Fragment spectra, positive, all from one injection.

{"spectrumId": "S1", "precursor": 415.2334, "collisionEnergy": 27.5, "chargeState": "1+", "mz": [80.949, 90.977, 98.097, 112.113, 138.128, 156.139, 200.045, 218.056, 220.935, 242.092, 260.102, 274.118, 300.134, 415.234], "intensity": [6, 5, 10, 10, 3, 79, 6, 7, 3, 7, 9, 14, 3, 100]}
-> By mass alone: 156.139 C9H18NO+, 112.113 C7H14N+, 98.097 C6H12N+. RT 0.9 min.

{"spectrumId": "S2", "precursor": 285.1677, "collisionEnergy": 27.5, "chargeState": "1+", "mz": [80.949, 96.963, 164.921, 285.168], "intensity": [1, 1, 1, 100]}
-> Ion formula probably C13H26NaO5+. A better scan would help confirm this. RT 0.9 min.

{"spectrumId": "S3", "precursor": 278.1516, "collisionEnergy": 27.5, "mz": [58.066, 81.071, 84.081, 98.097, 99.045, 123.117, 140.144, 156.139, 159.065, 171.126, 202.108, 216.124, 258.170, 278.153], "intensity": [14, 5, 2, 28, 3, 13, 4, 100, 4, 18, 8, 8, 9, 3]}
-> Tentative formulas, best first: C12H25NO4P+ (80% of fragment height). By mass alone: 156.139 C9H18NO+, 123.117 C9H15+, 98.097 C6H12N+. The spectrum may be mixed. RT 0.9 min.

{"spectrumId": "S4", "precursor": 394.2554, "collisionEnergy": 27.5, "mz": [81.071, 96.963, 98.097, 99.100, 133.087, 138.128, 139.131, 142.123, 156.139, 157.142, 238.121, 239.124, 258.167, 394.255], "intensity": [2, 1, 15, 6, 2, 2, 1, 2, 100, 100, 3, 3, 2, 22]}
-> By mass alone: 156.139 C9H18NO+, 98.097 C6H12N+. RT 0.9 min.

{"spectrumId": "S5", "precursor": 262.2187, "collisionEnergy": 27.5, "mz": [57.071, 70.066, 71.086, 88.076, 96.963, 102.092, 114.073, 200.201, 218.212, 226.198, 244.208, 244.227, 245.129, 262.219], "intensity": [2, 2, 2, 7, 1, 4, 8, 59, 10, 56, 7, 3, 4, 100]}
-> Neutral losses: 2 H2O to 226.198. By mass alone: 102.092 C5H12NO+, 88.076 C4H10NO+. The spectrum may be mixed. RT 0.9 min.

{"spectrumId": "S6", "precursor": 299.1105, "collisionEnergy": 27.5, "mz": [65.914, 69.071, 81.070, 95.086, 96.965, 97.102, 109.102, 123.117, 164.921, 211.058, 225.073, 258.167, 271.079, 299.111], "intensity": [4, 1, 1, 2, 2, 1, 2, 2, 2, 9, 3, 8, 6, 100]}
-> [M+Na]+ of C12H20O7; best candidate, uncertain: Triethyl citrate, CCOC(=O)CC(O)(CC(=O)OCC)C(=O)OCC. A better scan would help confirm this. RT 0.9 min.
Peak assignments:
- m/z 69.071 C5H9+
- m/z 81.070 C6H9+
- m/z 95.086 C7H11+
- m/z 97.102 C7H13+
- m/z 109.102 C8H13+ (loss of C4H7NaO7)
- m/z 123.117 C9H15+ (loss of C3H5NaO7)
- m/z 211.058 C8H12NaO5+ (loss of C4H8O2)
- m/z 225.073 C9H14NaO5+ (loss of C3H6O2)
- m/z 271.079 C10H16NaO7+ (loss of C2H4)
- m/z 299.111 C12H20NaO7+ (precursor)
Structure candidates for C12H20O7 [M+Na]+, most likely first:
- 0.52 Triethyl citrate, CCOC(=O)CC(O)(CC(=O)OCC)C(=O)OCC
- 0.48 none of these

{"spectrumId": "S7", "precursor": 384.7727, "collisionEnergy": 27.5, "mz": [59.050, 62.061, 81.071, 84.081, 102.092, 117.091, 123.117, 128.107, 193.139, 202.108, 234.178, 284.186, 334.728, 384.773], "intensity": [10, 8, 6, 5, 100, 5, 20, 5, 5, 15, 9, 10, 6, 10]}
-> By mass alone: 123.117 C9H15+, 102.092 C5H12NO+, 81.071 C6H9+. RT 0.9 min.

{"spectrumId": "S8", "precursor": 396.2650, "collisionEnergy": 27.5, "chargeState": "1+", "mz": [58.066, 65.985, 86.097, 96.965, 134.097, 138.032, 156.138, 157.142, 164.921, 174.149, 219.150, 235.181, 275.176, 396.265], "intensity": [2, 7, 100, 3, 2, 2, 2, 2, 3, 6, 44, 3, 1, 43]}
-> [M]+ of C24H34N3O2; best candidate, uncertain: bis[2-(2,6-dimethylanilino)-2-oxoethyl]-diethylazanium, CC[N+](CC)(CC(=O)Nc1c(C)cccc1C)CC(=O)Nc1c(C)cccc1C. RT 0.9 min.
Peak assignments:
- m/z 86.097 C5H12N+
- m/z 174.149 C9H20NO2+
- m/z 219.150 C13H19N2O+ (loss of C11H15NO)
- m/z 396.265 C24H34N3O2+ (precursor)
Structure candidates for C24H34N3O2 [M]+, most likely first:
- 0.61 bis[2-(2,6-dimethylanilino)-2-oxoethyl]-diethylazanium, CC[N+](CC)(CC(=O)Nc1c(C)cccc1C)CC(=O)Nc1c(C)cccc1C
- 0.39 none of these

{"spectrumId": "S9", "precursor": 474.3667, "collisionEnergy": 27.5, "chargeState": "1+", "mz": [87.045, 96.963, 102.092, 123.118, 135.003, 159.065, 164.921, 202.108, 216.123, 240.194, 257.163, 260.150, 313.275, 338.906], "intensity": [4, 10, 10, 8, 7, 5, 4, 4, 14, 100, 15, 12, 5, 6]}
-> By mass alone: 123.118 C9H15+, 102.092 C5H12NO+. RT 0.9 min.

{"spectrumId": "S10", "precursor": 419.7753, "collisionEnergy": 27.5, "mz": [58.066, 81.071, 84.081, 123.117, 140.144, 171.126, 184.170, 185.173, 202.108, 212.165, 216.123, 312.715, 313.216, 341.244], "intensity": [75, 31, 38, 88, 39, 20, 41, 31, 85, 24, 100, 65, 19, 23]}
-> Likely multiply charged ion. This ion alone may not settle the call. RT 0.9 min.

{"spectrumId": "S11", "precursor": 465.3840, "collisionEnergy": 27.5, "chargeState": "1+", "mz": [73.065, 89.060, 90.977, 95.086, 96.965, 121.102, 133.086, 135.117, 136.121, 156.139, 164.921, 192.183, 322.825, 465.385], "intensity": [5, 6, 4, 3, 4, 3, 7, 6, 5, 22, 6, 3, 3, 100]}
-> By mass alone: 156.139 C9H18NO+, 135.117 C10H15+, 133.086 C6H13O3+, 121.102 C9H13+, 95.086 C7H11+, 89.060 C4H9O2+, 73.065 C4H9O+. RT 0.9 min.

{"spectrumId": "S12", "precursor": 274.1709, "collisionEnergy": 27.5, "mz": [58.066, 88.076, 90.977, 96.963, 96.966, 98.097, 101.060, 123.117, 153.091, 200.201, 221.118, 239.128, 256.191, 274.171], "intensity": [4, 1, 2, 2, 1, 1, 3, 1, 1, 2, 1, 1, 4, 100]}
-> Unknown. The spectrum may be mixed. RT 0.9 min.

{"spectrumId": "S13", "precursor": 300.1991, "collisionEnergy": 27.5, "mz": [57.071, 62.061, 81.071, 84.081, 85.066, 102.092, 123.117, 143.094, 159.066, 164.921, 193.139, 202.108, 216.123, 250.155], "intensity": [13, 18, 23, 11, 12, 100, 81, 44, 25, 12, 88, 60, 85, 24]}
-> Composition C16H28NO4+; not identified further. What was isolated is the M+2 isotope of that ion. RT 1.0 min.

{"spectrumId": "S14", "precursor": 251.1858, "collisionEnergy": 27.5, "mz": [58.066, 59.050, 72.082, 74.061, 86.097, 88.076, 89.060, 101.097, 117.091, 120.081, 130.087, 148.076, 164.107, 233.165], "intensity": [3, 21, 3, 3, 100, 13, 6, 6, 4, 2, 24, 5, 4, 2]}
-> By mass alone: 101.097 C6H13O+, 89.060 C4H9O2+, 88.076 C4H10NO+, 86.097 C5H12N+. The spectrum may be mixed. RT 1.0 min.

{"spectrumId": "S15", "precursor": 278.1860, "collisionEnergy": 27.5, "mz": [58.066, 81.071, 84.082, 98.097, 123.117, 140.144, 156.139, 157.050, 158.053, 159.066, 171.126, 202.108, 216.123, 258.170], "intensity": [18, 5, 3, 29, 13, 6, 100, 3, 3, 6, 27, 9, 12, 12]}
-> Tentative formulas, best first: C15H24N3O2+ (59% of fragment height). By mass alone: 156.139 C9H18NO+, 140.144 C9H18N+, 123.117 C9H15+, 98.097 C6H12N+, 81.071 C6H9+. The spectrum may be mixed. RT 1.0 min.

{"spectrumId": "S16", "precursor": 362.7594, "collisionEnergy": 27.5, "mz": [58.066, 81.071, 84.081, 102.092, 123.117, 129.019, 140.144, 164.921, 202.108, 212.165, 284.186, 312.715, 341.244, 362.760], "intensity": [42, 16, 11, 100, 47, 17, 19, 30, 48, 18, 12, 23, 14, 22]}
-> Likely multiply charged ion. This ion alone may not settle the call. RT 1.0 min.

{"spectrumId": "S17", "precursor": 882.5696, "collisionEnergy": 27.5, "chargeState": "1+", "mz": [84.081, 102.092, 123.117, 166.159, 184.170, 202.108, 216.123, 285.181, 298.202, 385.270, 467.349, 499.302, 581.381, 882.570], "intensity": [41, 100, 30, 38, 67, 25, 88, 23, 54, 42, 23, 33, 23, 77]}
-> By mass alone: 166.159 C11H20N+, 123.117 C9H15+, 102.092 C5H12NO+, 84.081 C5H10N+. RT 1.0 min.

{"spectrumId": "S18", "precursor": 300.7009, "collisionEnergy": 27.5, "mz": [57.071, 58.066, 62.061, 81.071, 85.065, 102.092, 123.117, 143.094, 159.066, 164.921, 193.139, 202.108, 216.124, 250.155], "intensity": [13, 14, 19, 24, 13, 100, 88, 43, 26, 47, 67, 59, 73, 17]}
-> By mass alone: 85.065 C5H9O+, 81.071 C6H9+. The spectrum may be mixed. RT 1.0 min.

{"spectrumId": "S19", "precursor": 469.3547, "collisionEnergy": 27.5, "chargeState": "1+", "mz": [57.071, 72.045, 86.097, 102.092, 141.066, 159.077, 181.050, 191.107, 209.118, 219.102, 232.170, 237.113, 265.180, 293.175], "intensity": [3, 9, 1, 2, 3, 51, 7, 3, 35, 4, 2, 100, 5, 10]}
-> Ion formula probably C28H45N4O2+. A better scan would help confirm this. The spectrum may be mixed. RT 1.0 min.

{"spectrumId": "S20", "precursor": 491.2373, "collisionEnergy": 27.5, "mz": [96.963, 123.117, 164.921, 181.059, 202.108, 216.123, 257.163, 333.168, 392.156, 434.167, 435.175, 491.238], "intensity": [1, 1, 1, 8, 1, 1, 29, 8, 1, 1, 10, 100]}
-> Tentative formulas, best first: C23H36N2NaO8+ (91% of fragment height). Top candidate: [M+Na]+ of C23H36N2O8. If C23H36N2NaO8+: fragment formulas: 435.175 C19H28N2NaO8+, 333.168 C17H26NaO5+, 257.163 C14H22N2NaO+, 202.108 C9H16NO4+, 181.059 C6H10N2NaO3+. Neutral losses: C4H8 to 435.175. RT 1.0 min.

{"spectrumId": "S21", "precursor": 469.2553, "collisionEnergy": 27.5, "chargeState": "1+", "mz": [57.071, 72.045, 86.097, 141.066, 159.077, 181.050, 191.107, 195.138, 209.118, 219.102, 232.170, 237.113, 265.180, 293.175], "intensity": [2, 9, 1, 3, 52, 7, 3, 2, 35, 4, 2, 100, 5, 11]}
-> Tentative formulas, best first: C23H37N2O8+ (91% of fragment height). Top candidate: [M+H]+ of C23H36N2O8. If C23H37N2O8+: assigned ions: 293.175 C17H25O4+, 265.180 C16H25O3+, 237.113 C13H17O4+, 209.118 C12H17O3+, 181.050 C9H9O4+, 159.077 C6H11N2O3+, 72.045 C3H6NO+. RT 1.0 min.

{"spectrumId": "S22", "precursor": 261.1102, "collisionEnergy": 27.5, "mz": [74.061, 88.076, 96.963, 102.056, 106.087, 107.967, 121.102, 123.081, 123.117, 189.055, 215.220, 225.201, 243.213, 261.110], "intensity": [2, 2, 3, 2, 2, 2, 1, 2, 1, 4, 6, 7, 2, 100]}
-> Ion formula probably C13H18NaO4+. This spectrum alone may not be enough to confirm it. RT 1.0 min.

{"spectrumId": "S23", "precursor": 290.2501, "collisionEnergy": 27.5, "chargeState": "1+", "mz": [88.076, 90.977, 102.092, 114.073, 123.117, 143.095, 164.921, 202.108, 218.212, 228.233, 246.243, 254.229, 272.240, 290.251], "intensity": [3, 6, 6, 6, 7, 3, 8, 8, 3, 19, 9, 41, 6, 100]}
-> Neutral losses: H2O to 272.240, 2 H2O to 254.229. By mass alone: 123.117 C9H15+, 102.092 C5H12NO+, 88.076 C4H10NO+. RT 1.0 min.

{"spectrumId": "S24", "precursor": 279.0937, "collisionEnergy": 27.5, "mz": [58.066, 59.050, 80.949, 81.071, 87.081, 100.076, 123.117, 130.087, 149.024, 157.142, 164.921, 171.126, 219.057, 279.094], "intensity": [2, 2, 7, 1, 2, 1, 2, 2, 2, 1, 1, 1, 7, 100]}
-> Ion formula probably C18H16OP+. A better scan would help confirm this. The spectrum may be mixed. RT 1.0 min.

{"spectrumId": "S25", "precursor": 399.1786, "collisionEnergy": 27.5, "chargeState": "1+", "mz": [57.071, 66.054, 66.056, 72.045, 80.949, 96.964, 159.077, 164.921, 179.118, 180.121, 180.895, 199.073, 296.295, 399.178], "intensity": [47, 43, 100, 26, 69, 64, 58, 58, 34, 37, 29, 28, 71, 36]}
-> Composition C18H32KO7+; not identified further. This ion alone may not settle the call. Much of the strong signal is not assigned to this ion. RT 1.0 min.

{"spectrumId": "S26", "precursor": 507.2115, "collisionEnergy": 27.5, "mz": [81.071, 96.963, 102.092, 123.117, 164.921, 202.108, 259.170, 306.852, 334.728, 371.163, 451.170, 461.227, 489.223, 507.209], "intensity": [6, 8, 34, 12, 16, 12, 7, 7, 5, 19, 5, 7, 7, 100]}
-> By mass alone: 123.117 C9H15+, 102.092 C5H12NO+, 81.071 C6H9+. RT 1.0 min.

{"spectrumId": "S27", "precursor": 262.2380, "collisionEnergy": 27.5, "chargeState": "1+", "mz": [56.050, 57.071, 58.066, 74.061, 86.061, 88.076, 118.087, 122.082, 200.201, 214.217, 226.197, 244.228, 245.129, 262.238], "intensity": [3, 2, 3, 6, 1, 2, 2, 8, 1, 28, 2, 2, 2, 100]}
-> [M+H]+ of C14H31NO3; a weak lead is N,N-bis(2-hydroxyethyl)decan-1-amine oxide, CCCCCCCCCC[N+]([O-])(CCO)CCO or something close to it. RT 1.0 min.
Peak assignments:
- m/z 56.050 C3H6N+
- m/z 57.071 C4H9+
- m/z 58.066 C3H8N+
- m/z 74.061 C3H8NO+ (loss of C11H24O2)
- m/z 86.061 C4H8NO+ (loss of C10H24O2)
- m/z 88.076 C4H10NO+ (loss of C10H22O2)
- m/z 118.087 C5H12NO2+ (loss of C9H20O)
- m/z 122.082 C4H12NO3+ (loss of C10H20)
- m/z 200.201 C12H26NO+ (loss of C2H6O2)
- m/z 214.217 C13H28NO+ (loss of CH4O2)
- m/z 244.228 C14H30NO2+ (loss of H2O)
- m/z 262.238 C14H32NO3+ (precursor)
Structure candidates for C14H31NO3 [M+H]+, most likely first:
- 0.63 N,N-bis(2-hydroxyethyl)decan-1-amine oxide, CCCCCCCCCC[N+]([O-])(CCO)CCO
- 0.37 none of these

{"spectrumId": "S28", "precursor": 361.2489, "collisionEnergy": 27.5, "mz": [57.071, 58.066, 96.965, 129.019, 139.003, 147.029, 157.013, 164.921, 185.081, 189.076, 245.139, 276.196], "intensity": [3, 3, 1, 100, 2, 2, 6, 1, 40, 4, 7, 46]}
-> By mass alone: 157.013 C6H5O5+, 129.019 C5H5O4+. The spectrum may be mixed. RT 1.1 min.

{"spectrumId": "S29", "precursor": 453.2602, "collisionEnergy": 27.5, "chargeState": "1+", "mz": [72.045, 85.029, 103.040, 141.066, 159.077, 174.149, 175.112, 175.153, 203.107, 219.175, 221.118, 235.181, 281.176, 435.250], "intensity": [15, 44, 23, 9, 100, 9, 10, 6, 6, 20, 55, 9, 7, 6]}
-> Tentative formulas, best first: C23H37N2O7+ (86% of fragment height). Top candidate: [M+H]+ of C23H36N2O7. If C23H37N2O7+: assigned ions: 435.250 C23H35N2O6+, 281.176 C16H25O4+, 235.181 C14H23N2O+, 221.118 C13H17O3+, 219.175 C15H23O+, 203.107 C13H15O2+, 175.112 C12H15O+, 174.149 C9H20NO2+, 159.077 C6H11N2O3+, 141.066 C6H9N2O2+, 103.040 C4H7O3+, 85.029 C4H5O2+, 72.045 C3H6NO+. RT 1.1 min.

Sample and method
Sample origin: Homo sapiens
MS platform: Thermo Q Exactive Orbitrap
Sample metadata: material: adipose tissue; extract: acetonitrile phase (polar lipids); clinical group: healthy; extraction phase: ACN; sample source: Abdominal WAT; chromatography: Reversed phase; Thermo Accucore C18 (150 x 2.1mm,2.6um)
Project: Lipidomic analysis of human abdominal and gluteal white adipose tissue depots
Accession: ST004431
